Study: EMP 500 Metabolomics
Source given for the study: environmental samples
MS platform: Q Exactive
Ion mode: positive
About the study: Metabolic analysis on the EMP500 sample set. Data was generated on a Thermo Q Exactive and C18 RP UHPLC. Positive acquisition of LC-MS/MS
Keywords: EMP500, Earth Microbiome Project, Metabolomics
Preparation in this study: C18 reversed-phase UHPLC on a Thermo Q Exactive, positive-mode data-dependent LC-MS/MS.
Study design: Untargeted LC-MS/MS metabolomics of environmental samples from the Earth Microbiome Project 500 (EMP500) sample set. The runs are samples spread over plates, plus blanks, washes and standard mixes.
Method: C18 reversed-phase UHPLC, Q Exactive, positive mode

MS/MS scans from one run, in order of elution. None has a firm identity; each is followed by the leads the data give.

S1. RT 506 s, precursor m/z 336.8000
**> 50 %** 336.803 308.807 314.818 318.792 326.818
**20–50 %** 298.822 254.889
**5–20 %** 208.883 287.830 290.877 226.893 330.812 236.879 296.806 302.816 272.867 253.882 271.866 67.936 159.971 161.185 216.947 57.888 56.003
Reads as inorganic or metal-containing ion.

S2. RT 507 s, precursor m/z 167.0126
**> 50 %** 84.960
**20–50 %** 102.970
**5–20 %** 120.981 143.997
Reads as inorganic or metal-containing ion.

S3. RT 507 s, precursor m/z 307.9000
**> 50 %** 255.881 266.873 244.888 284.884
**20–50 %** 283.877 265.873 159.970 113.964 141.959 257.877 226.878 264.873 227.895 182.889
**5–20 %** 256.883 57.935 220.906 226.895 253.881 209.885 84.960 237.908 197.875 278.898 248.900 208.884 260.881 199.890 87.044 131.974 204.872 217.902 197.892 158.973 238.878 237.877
Reads as inorganic or metal-containing ion.

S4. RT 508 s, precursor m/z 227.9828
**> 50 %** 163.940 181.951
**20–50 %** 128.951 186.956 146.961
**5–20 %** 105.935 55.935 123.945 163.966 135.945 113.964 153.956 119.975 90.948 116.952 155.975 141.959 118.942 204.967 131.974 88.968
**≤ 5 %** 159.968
Reads as inorganic or metal-containing ion.

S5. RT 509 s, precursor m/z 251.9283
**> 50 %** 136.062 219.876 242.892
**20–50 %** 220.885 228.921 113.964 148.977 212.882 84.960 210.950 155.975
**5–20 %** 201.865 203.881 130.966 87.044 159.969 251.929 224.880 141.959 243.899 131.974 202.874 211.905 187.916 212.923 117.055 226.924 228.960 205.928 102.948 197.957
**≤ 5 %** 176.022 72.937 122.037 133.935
Reads as inorganic or metal-containing ion.

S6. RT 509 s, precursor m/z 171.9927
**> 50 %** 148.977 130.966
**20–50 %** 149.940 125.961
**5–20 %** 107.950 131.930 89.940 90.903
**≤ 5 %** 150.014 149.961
Reads as inorganic or metal-containing ion.

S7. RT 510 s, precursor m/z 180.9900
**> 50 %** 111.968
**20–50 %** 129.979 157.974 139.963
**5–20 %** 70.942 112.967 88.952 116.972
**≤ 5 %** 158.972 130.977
Reads as inorganic or metal-containing ion.

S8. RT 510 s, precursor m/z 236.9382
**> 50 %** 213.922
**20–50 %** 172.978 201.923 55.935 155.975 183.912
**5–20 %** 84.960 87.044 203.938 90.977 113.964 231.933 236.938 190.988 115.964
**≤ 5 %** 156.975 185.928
Reads as inorganic or metal-containing ion.

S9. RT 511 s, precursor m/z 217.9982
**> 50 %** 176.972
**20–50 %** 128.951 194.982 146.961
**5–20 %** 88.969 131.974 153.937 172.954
Reads as inorganic or metal-containing ion.

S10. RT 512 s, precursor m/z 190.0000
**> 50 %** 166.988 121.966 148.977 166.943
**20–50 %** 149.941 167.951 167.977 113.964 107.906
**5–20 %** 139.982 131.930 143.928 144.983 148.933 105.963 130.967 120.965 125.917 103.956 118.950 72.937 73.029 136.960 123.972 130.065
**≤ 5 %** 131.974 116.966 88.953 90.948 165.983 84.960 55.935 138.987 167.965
Reads as inorganic or metal-containing ion.

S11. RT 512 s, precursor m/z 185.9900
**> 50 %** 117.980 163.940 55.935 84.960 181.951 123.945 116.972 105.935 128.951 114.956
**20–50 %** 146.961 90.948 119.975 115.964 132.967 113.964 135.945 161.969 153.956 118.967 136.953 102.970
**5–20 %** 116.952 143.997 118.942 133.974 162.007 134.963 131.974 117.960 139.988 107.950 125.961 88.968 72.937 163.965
Reads as inorganic or metal-containing ion.

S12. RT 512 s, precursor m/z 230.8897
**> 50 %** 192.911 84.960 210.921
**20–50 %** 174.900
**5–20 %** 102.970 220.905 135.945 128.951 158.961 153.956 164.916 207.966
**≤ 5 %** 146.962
Reads as inorganic or metal-containing ion.

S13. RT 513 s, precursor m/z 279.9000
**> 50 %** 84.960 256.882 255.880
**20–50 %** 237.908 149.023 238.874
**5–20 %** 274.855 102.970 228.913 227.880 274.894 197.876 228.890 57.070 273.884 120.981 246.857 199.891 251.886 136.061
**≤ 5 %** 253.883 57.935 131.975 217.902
Reads as inorganic or metal-containing ion.

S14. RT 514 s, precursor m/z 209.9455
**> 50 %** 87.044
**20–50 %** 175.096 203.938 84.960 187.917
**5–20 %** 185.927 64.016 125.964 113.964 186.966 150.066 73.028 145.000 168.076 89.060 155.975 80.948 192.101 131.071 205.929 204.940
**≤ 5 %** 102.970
Reads as inorganic or metal-containing ion. A better scan would help confirm this.

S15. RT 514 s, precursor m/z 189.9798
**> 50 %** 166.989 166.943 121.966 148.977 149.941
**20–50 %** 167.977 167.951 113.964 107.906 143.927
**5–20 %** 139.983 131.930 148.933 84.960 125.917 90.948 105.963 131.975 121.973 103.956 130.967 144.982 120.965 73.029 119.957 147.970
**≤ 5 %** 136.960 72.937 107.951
Reads as inorganic or metal-containing ion.
